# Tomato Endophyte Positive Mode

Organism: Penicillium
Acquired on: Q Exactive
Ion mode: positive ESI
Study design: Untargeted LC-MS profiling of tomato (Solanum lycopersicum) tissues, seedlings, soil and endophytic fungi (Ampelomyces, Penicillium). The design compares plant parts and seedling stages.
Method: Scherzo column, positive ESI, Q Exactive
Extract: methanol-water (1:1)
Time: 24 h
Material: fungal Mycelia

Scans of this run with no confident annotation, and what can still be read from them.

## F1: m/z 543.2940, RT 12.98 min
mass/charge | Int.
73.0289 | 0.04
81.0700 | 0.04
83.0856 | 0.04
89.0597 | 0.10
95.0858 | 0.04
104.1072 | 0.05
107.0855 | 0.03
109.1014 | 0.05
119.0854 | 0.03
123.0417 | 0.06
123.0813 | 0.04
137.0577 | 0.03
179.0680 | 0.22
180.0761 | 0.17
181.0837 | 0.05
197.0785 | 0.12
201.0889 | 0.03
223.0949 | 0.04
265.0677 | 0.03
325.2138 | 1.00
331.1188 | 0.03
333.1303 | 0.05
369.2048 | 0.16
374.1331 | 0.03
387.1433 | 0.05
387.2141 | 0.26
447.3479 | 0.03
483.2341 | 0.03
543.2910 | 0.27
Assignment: Best ion formula, uncertain: C29H44NaO8+.

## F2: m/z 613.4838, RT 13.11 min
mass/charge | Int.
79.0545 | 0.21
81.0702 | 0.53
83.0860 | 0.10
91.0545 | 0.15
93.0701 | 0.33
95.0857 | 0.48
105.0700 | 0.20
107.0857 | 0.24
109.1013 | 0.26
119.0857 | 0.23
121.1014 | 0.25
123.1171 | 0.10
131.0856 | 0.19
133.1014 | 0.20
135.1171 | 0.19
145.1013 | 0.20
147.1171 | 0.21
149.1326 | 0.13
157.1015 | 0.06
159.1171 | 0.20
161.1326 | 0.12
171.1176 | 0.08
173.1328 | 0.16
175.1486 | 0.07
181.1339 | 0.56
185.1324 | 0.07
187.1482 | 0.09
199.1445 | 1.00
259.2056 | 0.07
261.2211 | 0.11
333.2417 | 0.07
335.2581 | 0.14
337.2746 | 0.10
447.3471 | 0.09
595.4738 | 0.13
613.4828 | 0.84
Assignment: Composition C39H65O5+; not identified further.

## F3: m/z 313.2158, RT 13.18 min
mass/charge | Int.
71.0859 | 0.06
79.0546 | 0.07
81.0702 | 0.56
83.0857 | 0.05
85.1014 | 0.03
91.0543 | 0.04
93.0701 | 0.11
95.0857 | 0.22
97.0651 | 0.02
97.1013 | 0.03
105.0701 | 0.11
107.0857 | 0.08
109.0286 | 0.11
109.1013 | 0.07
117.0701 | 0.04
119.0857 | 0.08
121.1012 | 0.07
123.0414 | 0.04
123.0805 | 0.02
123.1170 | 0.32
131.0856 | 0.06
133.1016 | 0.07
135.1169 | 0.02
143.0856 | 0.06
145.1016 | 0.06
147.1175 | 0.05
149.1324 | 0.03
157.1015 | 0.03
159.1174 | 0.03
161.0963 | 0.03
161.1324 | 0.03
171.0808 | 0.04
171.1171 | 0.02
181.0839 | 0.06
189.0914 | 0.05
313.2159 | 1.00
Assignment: Best ion formula, uncertain: C19H30NaO2+. Another ion of the same compound would help confirm this.

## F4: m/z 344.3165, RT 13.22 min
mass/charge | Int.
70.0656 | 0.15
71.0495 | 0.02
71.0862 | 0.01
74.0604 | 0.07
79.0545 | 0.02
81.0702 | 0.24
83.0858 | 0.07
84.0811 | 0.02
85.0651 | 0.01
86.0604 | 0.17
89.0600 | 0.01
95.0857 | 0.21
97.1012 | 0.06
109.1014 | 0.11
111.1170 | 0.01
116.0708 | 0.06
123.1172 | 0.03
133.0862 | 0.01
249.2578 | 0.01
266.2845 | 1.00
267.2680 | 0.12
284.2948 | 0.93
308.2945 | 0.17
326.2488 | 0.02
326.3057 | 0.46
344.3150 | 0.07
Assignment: A weak lead: Cer 20:0;O2, C20H41NO3, [M+H]+.

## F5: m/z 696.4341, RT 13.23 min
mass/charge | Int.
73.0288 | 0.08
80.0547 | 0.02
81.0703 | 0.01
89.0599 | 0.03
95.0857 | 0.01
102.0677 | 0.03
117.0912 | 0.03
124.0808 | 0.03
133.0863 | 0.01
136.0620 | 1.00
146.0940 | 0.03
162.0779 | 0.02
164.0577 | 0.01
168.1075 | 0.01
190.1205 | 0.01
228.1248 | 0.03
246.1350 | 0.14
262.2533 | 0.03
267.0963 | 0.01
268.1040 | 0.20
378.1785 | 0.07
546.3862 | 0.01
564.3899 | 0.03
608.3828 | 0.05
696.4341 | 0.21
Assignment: Fragments with one fitting formula: 136.0620 C5H6N5+, 73.0288 C3H5O2+. Possible markers: 136.0620 (protonated adenine).

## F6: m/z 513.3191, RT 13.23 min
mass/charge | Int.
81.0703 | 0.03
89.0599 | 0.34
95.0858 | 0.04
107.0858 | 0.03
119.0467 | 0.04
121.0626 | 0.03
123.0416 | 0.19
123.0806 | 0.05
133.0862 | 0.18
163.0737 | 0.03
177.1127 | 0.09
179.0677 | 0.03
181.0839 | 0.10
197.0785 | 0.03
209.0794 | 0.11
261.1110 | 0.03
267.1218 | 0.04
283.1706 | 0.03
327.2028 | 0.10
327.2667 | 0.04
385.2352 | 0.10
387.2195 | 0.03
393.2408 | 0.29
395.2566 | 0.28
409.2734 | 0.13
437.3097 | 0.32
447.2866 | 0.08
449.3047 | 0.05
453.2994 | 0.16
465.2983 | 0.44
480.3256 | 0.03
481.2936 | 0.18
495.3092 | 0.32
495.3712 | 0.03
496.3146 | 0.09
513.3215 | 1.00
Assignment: Best ion formula, uncertain: C29H46NaO6+.

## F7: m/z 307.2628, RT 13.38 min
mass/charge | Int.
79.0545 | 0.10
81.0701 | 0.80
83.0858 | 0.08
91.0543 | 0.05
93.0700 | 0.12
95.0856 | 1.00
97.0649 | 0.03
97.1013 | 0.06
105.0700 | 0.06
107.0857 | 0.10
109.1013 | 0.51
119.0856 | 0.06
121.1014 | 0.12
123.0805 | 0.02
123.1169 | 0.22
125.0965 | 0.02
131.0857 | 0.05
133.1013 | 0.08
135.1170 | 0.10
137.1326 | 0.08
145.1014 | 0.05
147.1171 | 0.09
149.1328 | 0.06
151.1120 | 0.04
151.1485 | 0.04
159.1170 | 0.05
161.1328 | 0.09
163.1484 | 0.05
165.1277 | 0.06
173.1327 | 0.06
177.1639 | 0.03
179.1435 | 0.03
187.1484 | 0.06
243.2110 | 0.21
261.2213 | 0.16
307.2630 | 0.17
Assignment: Likely formula C20H34O2 ([M+H]+, ion C20H35O2+). Likely class: Fatty Acyls.

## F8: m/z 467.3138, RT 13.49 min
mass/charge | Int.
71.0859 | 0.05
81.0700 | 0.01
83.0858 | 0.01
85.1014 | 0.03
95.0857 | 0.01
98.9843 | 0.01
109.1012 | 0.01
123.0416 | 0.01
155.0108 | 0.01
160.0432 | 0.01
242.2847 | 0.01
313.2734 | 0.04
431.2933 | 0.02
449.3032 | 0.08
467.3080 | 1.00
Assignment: Formula candidates: C23H48O7P+ (89% of fragment height); C28H44NaO4+ (90% of fragment height). Top candidate: [M+H]+ of C23H47O7P. Precursor loses H2O to 449.3032, 2 H2O to 431.2933. Fragments with one fitting formula: 95.0857 C7H11+, 85.1014 C6H13+, 71.0859 C5H11+.

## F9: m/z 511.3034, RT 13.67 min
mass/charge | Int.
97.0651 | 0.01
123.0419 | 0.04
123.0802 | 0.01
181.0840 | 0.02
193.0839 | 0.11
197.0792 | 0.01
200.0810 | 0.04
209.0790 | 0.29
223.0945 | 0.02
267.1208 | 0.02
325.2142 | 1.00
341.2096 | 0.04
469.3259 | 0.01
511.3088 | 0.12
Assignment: Formula candidates: C29H44NaO6+ (97% of fragment height).

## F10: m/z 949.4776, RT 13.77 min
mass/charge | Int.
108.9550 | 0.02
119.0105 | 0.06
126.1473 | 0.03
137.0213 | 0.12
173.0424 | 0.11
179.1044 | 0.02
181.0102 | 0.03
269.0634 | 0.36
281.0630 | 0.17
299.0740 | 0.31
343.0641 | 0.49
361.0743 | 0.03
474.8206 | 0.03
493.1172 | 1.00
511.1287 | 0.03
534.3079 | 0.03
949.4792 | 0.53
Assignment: [M+Na]+ of C47H74O18; a weak lead is CC1(C)CCC2(C(=O)O)CCC3(C)C(=CCC4C5(C)CCC(OC6OC(C(=O)O)C(O)C(OC7OCC(O)C(O)C7O)C6OC6OC(CO)C(O)C(O)C6O)C(C)(C)C5CCC43C)C2C1 or something close to it.
Chance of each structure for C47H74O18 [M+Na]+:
0.43 CC1(C)CCC2(C(=O)O)CCC3(C)C(=CCC4C5(C)CCC(OC6OC(C(=O)O)C(O)C(OC7OCC(O)C(O)C7O)C6OC6OC(CO)C(O)C(O)C6O)C(C)(C)C5CCC43C)C2C1
0.06 Durupcoside B, CC1(C)CCC2(C(=O)O)CCC3(C)C(=CCC4C5(C)CCC(OC6OC(C(=O)O)C(O)C(OC7OC(CO)C(O)C(O)C7O)C6OC6OCC(O)C(O)C6O)C(C)(C)C5CCC43C)C2C1
0.06 Durupcoside A, CC1(C)CCC2(C(=O)O)CCC3(C)C(=CCC4C5(C)CCC(OC6OC(C(=O)O)C(OC7OC(CO)C(O)C7O)C(O)C6OC6OC(CO)C(O)C(O)C6O)C(C)(C)C5CCC43C)C2C1
0.05 CC1(C)CCC2(C(=O)O)CCC3(C)C(=CCC4C5(C)CCC(OC6OC(C(=O)O)C(OC7OC(CO)C(O)C7O)C(OC7OC(CO)C(O)C(O)C7O)C6O)C(C)(C)C5CCC43C)C2C1
0.05 CC1(C)CCC2(C(=O)O)CCC3(C)C(=CCC4C5(C)CCC(OC6OC(C(=O)O)C(OC7OCC(O)C(O)C7O)C(O)C6OC6OC(CO)C(O)C(O)C6O)C(C)(C)C5CCC43C)C2C1
0.35 none of these

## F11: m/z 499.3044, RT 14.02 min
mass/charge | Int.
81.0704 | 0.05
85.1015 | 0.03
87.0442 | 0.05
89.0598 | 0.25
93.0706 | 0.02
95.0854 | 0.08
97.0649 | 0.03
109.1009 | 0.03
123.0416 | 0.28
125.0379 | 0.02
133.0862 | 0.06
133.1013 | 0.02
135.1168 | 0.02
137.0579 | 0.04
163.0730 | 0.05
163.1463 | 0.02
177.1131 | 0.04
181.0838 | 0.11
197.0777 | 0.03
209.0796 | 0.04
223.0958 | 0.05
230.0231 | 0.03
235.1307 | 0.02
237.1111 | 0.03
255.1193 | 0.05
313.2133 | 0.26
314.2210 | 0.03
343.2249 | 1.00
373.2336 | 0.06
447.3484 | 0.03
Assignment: Fragments with one fitting formula: 133.0862 C6H13O3+, 95.0854 C7H11+, 89.0598 C4H9O2+. Possible markers: 89.0598 (polyethylene glycol unit).

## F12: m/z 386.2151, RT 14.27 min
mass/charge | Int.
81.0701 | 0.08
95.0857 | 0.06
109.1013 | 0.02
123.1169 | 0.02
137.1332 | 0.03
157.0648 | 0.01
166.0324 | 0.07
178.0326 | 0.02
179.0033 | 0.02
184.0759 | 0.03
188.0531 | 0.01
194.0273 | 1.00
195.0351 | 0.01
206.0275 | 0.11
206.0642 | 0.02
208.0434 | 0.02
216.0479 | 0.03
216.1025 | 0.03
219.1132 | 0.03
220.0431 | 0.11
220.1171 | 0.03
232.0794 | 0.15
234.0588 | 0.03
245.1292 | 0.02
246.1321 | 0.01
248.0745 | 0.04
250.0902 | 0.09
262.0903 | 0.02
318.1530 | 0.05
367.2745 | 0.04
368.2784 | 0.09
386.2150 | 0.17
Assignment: Formula candidates: C23H32NO2S+ (84% of fragment height); C17H33NNaO7+ (76% of fragment height). Fragments with one fitting formula: 95.0857 C7H11+, 81.0701 C6H9+.

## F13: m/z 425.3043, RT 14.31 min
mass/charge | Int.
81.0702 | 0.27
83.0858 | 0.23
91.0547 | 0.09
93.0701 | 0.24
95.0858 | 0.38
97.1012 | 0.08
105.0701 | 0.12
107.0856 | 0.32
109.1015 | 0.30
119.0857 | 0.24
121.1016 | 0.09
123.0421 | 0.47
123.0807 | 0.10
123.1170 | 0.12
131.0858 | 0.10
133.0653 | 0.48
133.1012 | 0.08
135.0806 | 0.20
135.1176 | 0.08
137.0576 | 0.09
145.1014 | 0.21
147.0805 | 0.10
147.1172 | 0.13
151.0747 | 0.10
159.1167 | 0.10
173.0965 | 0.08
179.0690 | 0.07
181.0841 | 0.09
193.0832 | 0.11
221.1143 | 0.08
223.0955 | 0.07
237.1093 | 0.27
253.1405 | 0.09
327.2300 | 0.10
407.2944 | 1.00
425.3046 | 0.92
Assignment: Best ion formula, uncertain: C28H41O3+.

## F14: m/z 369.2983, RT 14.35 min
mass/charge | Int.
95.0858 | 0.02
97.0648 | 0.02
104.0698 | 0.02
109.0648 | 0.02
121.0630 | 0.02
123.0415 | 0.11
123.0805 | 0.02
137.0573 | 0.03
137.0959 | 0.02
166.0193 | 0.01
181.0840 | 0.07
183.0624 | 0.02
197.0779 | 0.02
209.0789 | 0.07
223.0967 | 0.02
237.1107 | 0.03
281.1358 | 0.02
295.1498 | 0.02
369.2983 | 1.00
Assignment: Fragments with one fitting formula: 123.0805 C8H11O+, 97.0648 C6H9O+, 95.0858 C7H11+.

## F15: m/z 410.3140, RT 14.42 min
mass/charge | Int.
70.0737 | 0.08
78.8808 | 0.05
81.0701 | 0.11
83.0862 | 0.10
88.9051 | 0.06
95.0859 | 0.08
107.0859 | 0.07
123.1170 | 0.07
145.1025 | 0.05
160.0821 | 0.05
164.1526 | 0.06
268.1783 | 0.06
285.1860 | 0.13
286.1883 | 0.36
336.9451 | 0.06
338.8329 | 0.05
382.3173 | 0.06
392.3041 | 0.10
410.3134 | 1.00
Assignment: Composition C28H41O2+; not identified further. The selected precursor is its M+1 isotope peak.

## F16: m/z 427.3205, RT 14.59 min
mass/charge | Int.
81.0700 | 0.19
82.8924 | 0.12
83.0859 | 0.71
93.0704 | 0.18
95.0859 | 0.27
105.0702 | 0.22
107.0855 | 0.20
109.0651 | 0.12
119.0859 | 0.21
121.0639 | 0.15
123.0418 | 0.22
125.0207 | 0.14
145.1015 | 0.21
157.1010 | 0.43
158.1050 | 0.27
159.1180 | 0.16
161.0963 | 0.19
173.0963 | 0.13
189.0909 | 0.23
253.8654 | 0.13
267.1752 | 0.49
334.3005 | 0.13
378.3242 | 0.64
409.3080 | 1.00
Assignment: Best ion formula, uncertain: C28H43O3+.
